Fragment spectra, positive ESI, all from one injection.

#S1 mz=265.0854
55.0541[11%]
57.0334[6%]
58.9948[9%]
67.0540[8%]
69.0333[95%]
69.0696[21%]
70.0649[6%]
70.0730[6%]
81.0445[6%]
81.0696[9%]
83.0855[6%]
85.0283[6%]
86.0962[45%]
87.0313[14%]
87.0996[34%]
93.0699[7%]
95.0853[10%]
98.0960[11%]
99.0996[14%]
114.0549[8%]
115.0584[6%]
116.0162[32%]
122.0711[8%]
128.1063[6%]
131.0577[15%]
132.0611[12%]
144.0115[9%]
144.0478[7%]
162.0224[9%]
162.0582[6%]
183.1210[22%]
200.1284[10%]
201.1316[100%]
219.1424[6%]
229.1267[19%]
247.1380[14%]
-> Tentative composition C9H17N2O5S+. A better scan would help confirm this. (p = 0.89). RT 1.4 min.

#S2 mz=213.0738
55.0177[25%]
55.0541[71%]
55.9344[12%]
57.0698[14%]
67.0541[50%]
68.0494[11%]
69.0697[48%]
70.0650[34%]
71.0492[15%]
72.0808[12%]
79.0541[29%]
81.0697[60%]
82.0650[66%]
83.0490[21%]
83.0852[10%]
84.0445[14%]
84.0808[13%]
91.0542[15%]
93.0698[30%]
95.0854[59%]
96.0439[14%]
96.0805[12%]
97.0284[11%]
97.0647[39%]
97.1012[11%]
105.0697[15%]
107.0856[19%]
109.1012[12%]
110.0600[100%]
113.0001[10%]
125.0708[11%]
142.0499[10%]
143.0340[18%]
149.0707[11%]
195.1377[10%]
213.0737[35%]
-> Fragments with one fitting formula: 110.0600 C6H8NO+, 82.0650 C5H8N+, 55.0541 C4H7+. RT 1.4 min.

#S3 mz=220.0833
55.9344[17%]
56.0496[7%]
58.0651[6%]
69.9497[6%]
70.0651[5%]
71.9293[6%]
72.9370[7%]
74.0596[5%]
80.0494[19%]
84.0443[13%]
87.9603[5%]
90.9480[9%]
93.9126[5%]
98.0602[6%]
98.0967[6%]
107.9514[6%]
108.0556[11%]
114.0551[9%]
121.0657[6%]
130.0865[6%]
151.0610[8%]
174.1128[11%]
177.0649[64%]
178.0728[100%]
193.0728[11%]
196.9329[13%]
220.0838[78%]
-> C9H10N5O2+; most likely C9H9N5O2 as [M+H]+. No structure assigned. (p = 0.84). RT 1.4 min.
Chance of each structure for C9H9N5O2 [M+H]+: N-(7-methyl-4-oxo-3H-pteridin-2-yl)acetamide, CC(=O)Nc1nc2nc(C)cnc2c(=O)[nH]1, p=0.19; 6-acetyl-2-amino-7-methyl-3H-pteridin-4-one, CC(=O)c1nc2c(=O)[nH]c(N)nc2nc1C, p=0.09; CC(=O)Nc1nc2cnc(C)nc2c(=O)[nH]1, p=0.09; not listed, p=0.63

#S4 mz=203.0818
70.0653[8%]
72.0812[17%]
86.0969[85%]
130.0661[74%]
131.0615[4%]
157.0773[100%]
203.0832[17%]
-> Composition C11H11N2O2+; not identified further. A better scan would help confirm this. RT 1.4 min.

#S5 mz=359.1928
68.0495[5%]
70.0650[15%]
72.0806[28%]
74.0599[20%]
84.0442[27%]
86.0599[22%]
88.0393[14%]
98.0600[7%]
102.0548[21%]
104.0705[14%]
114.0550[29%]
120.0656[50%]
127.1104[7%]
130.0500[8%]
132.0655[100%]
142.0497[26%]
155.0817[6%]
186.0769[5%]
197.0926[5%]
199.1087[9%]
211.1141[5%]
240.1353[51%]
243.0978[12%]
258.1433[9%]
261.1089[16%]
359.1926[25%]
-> Assigned ions: 132.0655 C5H10NO3+, 120.0656 C4H10NO3+, 114.0550 C5H8NO2+. Tentative composition C15H27N4O6+. (p = 0.66). RT 1.4 min.

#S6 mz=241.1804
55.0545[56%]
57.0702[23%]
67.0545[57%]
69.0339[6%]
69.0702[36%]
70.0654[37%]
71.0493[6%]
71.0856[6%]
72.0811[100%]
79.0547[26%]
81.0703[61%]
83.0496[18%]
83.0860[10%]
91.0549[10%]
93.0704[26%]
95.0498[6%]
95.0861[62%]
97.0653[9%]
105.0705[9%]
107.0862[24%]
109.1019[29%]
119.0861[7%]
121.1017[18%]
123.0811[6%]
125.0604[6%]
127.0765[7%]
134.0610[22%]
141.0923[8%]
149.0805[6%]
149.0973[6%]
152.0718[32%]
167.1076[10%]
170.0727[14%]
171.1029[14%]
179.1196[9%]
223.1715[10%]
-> Fragments with one fitting formula: 95.0861 C7H11+, 81.0703 C6H9+, 67.0545 C5H7+. RT 1.4 min.

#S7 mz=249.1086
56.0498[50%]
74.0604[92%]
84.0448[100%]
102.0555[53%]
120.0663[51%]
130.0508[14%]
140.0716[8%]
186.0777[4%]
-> [M+H]+ of C9H16N2O6, probably gamma-glutamylthreonine, CC(O)C(NC(=O)CCC(N)C(=O)O)C(=O)O. (p = 0.77). RT 1.5 min.
Chance of each structure for C9H16N2O6 [M+H]+: gamma-glutamylthreonine, CC(O)C(NC(=O)CCC(N)C(=O)O)C(=O)O, p=0.77; not listed, p=0.23

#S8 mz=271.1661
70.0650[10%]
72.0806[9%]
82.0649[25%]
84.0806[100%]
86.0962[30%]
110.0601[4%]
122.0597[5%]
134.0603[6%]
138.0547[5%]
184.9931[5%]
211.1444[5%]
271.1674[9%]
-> Tentative composition C13H23N2O4+. (p = 0.68). RT 1.5 min.

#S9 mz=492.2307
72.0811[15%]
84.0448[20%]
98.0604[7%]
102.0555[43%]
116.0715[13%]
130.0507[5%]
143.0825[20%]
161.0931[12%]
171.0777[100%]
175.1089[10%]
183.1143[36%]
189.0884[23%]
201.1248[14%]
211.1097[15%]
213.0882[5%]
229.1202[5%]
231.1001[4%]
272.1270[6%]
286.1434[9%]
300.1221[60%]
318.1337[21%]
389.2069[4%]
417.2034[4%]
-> Fragments with one fitting formula: 102.0555 C4H8NO2+, 84.0448 C4H6NO+, 72.0811 C4H10N+. Commonly read as 84.0448 (glutamate or glutamine fragment), though other structures fit. RT 1.5 min.

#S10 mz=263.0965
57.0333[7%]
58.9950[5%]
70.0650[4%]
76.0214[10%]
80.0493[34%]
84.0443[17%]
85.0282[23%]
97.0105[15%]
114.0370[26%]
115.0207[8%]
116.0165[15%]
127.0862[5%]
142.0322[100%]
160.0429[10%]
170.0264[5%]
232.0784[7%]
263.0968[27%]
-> Fragments: 142.0322 C6H8NOS+, 116.0165 C4H6NOS+, 114.0370 C5H8NS+, 97.0105 C5H5S+, 84.0443 C4H6NO+, 80.0493 C5H6N+. Tentative composition C12H15N4OS+. (p = 0.69). RT 1.5 min.
Chance of each structure: Thiochrome, CC1=C(CCO)SC2=Nc3nc(C)ncc3CN21 as [M+H]+, p=0.25; thiamine(1+) aldehyde, Cc1ncc(C[n+]2csc(CC=O)c2C)c(N)n1 as [M]+, p=0.05; not listed, p=0.70

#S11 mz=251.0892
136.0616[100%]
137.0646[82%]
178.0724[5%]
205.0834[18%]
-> Tentative composition C11H16NaO5+. Another ion of the same compound would help confirm this. Much of the strong signal is not assigned to this ion. RT 1.6 min.

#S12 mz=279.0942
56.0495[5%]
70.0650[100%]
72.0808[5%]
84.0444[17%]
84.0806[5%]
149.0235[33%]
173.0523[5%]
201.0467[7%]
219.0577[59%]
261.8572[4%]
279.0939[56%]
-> Fragments with one fitting formula: 84.0444 C4H6NO+, 70.0650 C4H8N+, 56.0495 C3H6N+. Commonly read as 84.0444 (glutamate or glutamine fragment), 70.0650 (proline immonium), though other structures fit. RT 1.6 min.

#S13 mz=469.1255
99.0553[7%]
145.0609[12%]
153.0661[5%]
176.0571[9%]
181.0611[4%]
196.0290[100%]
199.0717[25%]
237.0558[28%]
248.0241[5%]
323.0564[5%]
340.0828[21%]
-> C16H21N8O7S+; most likely C16H20N8O7S as [M+H]+. No structure assigned. (p = 0.90). RT 1.6 min.
Chance of each structure for C16H20N8O7S [M+H]+: NC(CCC(=O)NC(CSc1nc2nccnc2c(=O)n1N)C(=O)NCC(=O)O)C(=O)O (in silico), p=0.15; Nc1nc2nc(SCC(NC(=O)CCC(N)C(=O)O)C(=O)NCC(=O)O)cnc2c(=O)[nH]1 (in silico), p=0.04; Nc1nc2ncc(SCC(NC(=O)CCC(N)C(=O)O)C(=O)NCC(=O)O)nc2c(=O)[nH]1 (in silico), p=0.03; not listed, p=0.78

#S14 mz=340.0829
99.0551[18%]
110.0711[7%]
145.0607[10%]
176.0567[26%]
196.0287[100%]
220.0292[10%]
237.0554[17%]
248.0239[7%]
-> Fragments with one fitting formula: 110.0711 C5H8N3+, 99.0551 C4H7N2O+. RT 1.6 min.

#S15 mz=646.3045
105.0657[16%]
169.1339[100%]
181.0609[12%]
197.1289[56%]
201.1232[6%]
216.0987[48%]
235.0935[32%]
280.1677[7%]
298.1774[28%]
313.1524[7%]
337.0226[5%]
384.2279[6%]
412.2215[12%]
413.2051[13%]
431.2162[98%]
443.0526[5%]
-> Fragments with one fitting formula: 169.1339 C9H17N2O+, 105.0657 C3H9N2O2+. RT 1.7 min.

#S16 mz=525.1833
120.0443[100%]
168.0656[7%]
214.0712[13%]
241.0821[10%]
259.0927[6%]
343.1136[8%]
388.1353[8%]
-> [M+H]+ of C22H28N4O11, probably Nc1ccc(C(=O)NC(CCC(=O)NC(CCC(=O)NC(CCC(=O)O)C(=O)O)C(=O)O)C(=O)O)cc1. (p = 0.70). RT 1.7 min.
Chance of each structure for C22H28N4O11 [M+H]+: Nc1ccc(C(=O)NC(CCC(=O)NC(CCC(=O)NC(CCC(=O)O)C(=O)O)C(=O)O)C(=O)O)cc1, p=0.70; not listed, p=0.30

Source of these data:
Species: Burkholderia
Instrument: Orbitrap ID-X
Study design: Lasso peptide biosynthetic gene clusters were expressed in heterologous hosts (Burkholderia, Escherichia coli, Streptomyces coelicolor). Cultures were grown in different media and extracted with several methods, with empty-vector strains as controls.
Sample metadata: method: Orbitrap ID-X LC-MS/MS; medium: M20; extract: methanol pellet extraction
Data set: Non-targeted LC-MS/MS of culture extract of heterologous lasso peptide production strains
